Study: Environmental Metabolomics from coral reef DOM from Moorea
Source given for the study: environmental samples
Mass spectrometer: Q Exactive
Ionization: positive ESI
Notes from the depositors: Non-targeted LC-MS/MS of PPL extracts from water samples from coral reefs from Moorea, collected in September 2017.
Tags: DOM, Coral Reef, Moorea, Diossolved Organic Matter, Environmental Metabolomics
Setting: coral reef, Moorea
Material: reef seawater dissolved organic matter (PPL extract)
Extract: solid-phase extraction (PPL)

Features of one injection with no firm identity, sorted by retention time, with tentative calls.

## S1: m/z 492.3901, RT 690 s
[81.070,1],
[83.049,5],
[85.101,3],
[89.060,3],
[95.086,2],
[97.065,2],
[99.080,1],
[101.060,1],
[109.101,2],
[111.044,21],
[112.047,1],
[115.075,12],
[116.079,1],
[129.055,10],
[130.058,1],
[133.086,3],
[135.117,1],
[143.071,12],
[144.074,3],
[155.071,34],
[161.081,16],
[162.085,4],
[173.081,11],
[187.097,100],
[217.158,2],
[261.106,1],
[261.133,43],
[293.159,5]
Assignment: Small ions: 173.081 C8H13O4+, 161.081 C7H13O4+, 155.071 C8H11O3+, 143.071 C7H11O3+, 129.055 C6H9O3+, 115.075 C6H11O2+, 111.044 C6H7O2+.

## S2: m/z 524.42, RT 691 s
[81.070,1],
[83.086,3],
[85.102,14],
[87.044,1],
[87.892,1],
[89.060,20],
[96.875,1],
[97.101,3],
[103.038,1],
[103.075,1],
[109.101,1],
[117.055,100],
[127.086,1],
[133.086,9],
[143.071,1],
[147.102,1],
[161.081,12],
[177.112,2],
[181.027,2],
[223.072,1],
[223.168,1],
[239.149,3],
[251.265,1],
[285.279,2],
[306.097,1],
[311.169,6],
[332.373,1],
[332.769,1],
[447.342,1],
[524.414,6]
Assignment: Small ions: 161.081 C7H13O4+, 133.086 C6H13O3+, 117.055 C5H9O3+, 89.060 C4H9O2+, 85.102 C6H13+.

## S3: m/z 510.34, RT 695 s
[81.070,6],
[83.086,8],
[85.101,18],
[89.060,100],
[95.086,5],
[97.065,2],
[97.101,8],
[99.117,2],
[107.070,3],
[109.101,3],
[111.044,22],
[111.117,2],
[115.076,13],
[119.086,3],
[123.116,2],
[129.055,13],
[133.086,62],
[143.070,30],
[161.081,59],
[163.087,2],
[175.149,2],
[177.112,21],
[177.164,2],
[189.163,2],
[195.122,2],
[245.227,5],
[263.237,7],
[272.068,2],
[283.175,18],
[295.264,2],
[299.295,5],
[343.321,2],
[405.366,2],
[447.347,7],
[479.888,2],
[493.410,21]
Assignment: Small ions: 161.081 C7H13O4+, 143.070 C7H11O3+, 133.086 C6H13O3+, 129.055 C6H9O3+, 115.076 C6H11O2+, 111.044 C6H7O2+, 97.101 C7H13+, 89.060 C4H9O2+, 85.101 C6H13+, 83.086 C6H11+, 81.070 C6H9+.
